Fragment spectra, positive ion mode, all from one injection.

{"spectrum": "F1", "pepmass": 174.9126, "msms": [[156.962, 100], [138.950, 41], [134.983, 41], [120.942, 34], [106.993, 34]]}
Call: Reads as inorganic or metal-containing ion. (p = 0.65). RT = 2.5 min

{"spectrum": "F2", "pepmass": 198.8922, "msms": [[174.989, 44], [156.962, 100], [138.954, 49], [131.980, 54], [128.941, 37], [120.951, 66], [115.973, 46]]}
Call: Reads as inorganic or metal-containing ion. (p = 0.65). RT = 3.0 min

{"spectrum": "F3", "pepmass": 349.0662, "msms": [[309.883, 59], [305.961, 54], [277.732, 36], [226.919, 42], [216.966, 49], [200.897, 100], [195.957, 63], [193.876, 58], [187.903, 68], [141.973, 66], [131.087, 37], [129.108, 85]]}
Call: Reads as inorganic or metal-containing ion. (p = 0.65). RT = 3.3 min

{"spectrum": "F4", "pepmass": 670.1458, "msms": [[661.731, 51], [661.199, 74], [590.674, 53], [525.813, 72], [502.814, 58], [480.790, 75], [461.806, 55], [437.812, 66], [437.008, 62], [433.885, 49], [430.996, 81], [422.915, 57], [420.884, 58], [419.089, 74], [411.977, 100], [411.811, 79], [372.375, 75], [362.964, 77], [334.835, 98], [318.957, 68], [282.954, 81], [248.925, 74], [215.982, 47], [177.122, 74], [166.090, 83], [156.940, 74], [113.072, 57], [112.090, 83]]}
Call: Reads as inorganic or metal-containing ion. (p = 0.65). RT = 4.0 min

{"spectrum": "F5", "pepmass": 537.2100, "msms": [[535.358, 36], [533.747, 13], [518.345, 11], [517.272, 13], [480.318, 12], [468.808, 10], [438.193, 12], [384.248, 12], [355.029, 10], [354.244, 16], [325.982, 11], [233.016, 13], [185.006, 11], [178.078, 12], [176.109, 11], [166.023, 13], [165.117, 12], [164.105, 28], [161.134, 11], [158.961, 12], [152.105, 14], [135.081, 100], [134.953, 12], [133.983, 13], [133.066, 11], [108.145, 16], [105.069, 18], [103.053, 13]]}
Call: Tentative composition C29H28F3N4O3+. (p = 0.54). RT = 5.4 min.
Peaks:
176.109: C8H15FNO2+
105.069: C8H9+
103.053: C8H7+

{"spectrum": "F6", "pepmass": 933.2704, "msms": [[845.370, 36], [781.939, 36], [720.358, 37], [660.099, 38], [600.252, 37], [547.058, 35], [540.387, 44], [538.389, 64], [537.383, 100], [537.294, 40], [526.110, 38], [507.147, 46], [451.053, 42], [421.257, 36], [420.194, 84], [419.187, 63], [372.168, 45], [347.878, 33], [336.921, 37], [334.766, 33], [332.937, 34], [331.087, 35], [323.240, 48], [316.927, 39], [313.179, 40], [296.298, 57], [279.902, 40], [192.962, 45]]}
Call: Tentative composition C43H49O23+. RT = 6.4 min

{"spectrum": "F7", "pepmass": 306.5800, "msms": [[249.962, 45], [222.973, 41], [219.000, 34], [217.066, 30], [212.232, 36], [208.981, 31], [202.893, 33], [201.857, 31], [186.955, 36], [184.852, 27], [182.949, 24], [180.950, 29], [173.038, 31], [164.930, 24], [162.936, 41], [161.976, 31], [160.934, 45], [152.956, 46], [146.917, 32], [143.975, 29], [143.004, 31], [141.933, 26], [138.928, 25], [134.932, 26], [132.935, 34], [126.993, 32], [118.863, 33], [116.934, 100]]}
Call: Reads as inorganic or metal-containing ion. (p = 0.65). RT = 9.3 min

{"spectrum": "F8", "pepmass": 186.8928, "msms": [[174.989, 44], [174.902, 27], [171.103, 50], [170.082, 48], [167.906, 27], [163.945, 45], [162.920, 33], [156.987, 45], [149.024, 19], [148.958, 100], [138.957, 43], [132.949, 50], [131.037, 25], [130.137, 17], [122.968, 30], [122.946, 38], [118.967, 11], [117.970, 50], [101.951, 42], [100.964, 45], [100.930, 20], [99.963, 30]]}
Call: Reads as inorganic or metal-containing ion. (p = 0.65). RT = 9.8 min

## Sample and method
Acquired on: maXis
Extract: methanol
Run type: standard
Method: Bruker maXis qTOF, C18, positive ESI, data-dependent MS/MS
Material: BELLADONNINE
Title: Pretwick Phytochemical Library (NIH)
